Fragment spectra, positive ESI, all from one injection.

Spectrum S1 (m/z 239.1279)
163.0756 999 C10H11O2+ loss of C3H8O2
105.0329 782 C7H5O+ loss of C6H14O3
87.0799 220 C5H11O+ loss of C8H8O3
164.0784 171
155.0703 164 C8H11O3+ loss of C5H8O
123.1225 103
195.1066 103
184.0306 92
217.0961 88
221.0410 79
120.1561 77
141.0882 75
153.1286 71
165.0776 71
Interpretation: Ion C13H19O4+, likely [M+H]+ of C13H18O4; structure open. Likely class: Benzene and substituted derivatives. Retention time: 255 s.
Possible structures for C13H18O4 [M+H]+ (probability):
1-(2-hydroxypropoxy)propan-2-yl benzoate, CC(O)COCC(C)OC(=O)c1ccccc1 (10%)
not listed (90%)

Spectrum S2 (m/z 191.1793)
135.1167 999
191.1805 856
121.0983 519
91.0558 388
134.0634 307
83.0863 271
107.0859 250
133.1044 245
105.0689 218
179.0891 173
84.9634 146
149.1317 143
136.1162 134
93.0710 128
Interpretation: The ion is C14H23+. Retention time: 255 s.

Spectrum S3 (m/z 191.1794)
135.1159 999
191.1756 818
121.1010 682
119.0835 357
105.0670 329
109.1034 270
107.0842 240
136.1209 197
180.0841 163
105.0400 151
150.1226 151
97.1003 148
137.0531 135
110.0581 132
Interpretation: Losses from the precursor: C4H8 to 135.1159. Low-mass fragments fit 121.1010 C9H13+. Formula: undetermined. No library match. Retention time: 256 s.

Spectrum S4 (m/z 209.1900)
209.1902 999 C14H25O+ precursor
153.1270 366 C10H17O+ loss of C4H8
149.0603 234
125.0971 216
135.1173 169 C10H15+ loss of C4H10O
105.0332 155
95.0856 116 C7H11+ loss of C7H14O
191.1788 82 C14H23+ loss of H2O
107.0844 70 C8H11+ loss of C6H14O
167.1449 70
151.1498 63
83.0848 60 C6H11+ loss of C8H14O
109.1012 60 C8H13+ loss of C6H12O
113.0959 51 C7H13O+ loss of C7H12
Interpretation: Ion C14H25O+, likely [M+H]+ of C14H24O; structure open. Retention time: 257 s.

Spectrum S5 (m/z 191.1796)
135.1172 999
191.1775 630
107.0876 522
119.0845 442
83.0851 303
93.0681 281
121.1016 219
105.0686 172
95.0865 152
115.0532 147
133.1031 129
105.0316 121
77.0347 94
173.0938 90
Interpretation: Losses from the precursor: C4H8 to 135.1172. Low-mass fragments fit 135.1172 C10H15+, 121.1016 C9H13+, 83.0851 C6H11+. Formula: undetermined. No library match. Retention time: 257 s.

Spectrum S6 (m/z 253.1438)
225.1477 999 C13H21O3+ loss of CO
253.1420 899 C14H21O4+ precursor
210.1225 186
95.0855 181 C7H11+ loss of C7H10O4
97.0657 181 C6H9O+ loss of C8H12O3
111.0778 144
127.0753 127 C7H11O2+ loss of C7H10O2
135.0788 122
197.0124 115
173.1337 112
81.0706 110 C6H9+ loss of C8H12O4
181.0911 110
151.1146 107
115.0981 105
Interpretation: Ion formula probably C14H21O4+. Retention time: 258 s.
Possible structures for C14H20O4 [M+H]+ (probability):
O=C(OCC1CCC2OC2C1)C1CCC2OC2C1 (9%)
2,2,4,4-Tetramethyl-6-(1-oxobutyl)-1,3,5-cyclohexanetrione, CCCC(=O)C1C(=O)C(C)(C)C(=O)C(C)(C)C1=O (7%)
not listed (84%)

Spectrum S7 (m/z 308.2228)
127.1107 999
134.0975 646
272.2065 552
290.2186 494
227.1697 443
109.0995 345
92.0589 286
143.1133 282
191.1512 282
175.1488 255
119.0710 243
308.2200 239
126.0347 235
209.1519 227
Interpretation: Ion formula probably C18H30NO3+. Some main peaks are unassigned, so the spectrum may be mixed. Retention time: 258 s.

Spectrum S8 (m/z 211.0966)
105.0339 999 C7H5O+ loss of C4H10O3
149.0594 822 C9H9O2+ loss of C2H6O2
164.1421 133
94.0664 89
151.0670 73
168.0823 61
137.1000 53
83.0481 50 C5H7O+ loss of C6H8O3
182.1565 50
95.0823 49
106.0384 48
110.9836 48
123.0456 46
98.9757 45
Interpretation: Ion C11H15O4+, likely [M+H]+ of C11H14O4; structure open. Retention time: 260 s.
Possible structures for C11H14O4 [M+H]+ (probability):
2-(2-Hydroxyethoxy)ethyl benzoate, O=C(OCCOCCO)c1ccccc1 (32%)
2-(methoxymethoxy)ethyl benzoate, COCOCCOC(=O)c1ccccc1 (3%)
not listed (65%)

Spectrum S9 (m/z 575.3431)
227.1277 999 C12H19O4+
387.2386 877 C20H35O7+ loss of C9H16O4
125.0964 741 C8H13O+
557.3331 650 C29H49O10+ loss of H2O
97.1015 551 C7H13+
369.2281 526 C20H33O6+
415.2333 521 C21H35O8+ loss of C8H16O3
245.1379 394 C12H21O5+
189.1118 364 C9H17O4+
171.1027 330
539.3239 329
153.0907 263 C9H13O2+
337.1056 258
109.0990 196
Interpretation: Ion formula probably C29H51O11+. Retention time: 260 s.

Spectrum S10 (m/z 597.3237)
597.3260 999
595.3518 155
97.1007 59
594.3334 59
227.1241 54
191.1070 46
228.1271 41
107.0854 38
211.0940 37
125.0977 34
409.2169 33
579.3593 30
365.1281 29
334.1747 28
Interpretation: Ion formula probably C29H50NaO11+. Another ion of the same compound would help confirm this. Retention time: 261 s.

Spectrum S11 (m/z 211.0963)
105.0339 999 C7H5O+ loss of C4H10O3
149.0589 830 C9H9O2+ loss of C2H6O2
175.1480 146
181.0682 136
78.0399 92
175.1147 88
105.1064 76
122.9759 74
178.0610 74
168.0815 70
131.0852 68 C10H11+ loss of CH4O4
136.9906 68
84.9632 66
106.0368 66
Interpretation: Ion C11H15O4+, likely [M+H]+ of C11H14O4; structure open. This scan alone may not settle the call. Retention time: 262 s.
Possible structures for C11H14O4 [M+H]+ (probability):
2-(2-Hydroxyethoxy)ethyl benzoate, O=C(OCCOCCO)c1ccccc1 (29%)
2-(methoxymethoxy)ethyl benzoate, COCOCCOC(=O)c1ccccc1 (3%)
not listed (68%)

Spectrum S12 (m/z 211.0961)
149.0598 999 C9H9O2+ loss of C2H6O2
105.0332 660 C7H5O+ loss of C4H10O3
150.0704 151
168.0785 86
79.0541 72 C6H7+ loss of C5H8O4
169.1628 63
161.0056 58
149.0860 53
191.0226 53
106.0351 52
186.9851 52
77.0382 49 C6H5+ loss of C5H10O4
123.0399 49
181.0507 45
Interpretation: Ion C11H15O4+, likely [M+H]+ of C11H14O4; structure open. This scan alone may not settle the call. Retention time: 262 s.
Possible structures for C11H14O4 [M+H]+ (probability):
2-(2-Hydroxyethoxy)ethyl benzoate, O=C(OCCOCCO)c1ccccc1 (26%)
not listed (74%)

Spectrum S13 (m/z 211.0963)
149.0596 999 C9H9O2+ loss of C2H6O2
105.0335 560 C7H5O+ loss of C4H10O3
84.9593 143
77.0399 129
79.0556 94
108.9162 77
125.0644 75
113.0599 70 C6H9O2+ loss of C5H6O2
129.0222 68
81.0707 61 C6H9+ loss of C5H6O4
85.0619 55
95.0471 55
133.1006 53 C10H13+ loss of CH2O4
179.0006 51
Interpretation: Ion C11H15O4+, likely [M+H]+ of C11H14O4; structure open. Retention time: 263 s.
Possible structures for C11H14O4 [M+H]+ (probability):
2-(2-Hydroxyethoxy)ethyl benzoate, O=C(OCCOCCO)c1ccccc1 (29%)
not listed (71%)

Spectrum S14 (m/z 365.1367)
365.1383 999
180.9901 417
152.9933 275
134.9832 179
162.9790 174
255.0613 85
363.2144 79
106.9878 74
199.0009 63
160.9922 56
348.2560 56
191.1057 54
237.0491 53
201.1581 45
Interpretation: Formula: undetermined. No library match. Retention time: 263 s.

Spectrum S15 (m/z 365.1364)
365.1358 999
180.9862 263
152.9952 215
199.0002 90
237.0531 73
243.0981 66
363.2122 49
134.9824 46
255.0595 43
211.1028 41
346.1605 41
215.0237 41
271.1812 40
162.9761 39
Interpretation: Ion formula probably C20H22NaO5+. Retention time: 264 s.

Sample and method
Sample origin: Homo sapiens
Acquired on: maXis
Preparation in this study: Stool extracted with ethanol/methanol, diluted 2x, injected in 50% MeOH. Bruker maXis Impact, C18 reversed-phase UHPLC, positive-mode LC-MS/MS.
Study design: Longitudinal fecal metabolomics of human infant stool samples collected at about months of age. The design is observational, with sample groups such as delivery mode (C-section or vaginal) and recent antibiotic use.
Material: stool
Treatment: antibiotic use within <1 month
Extract: 90% EtOH
Clinical group: vaginal birth
Study: CMI - UVA Fecal Metabolomics Longitudinal Dataset
Keywords: CMI, GNPS, Fecal, Metabolomics
Accession: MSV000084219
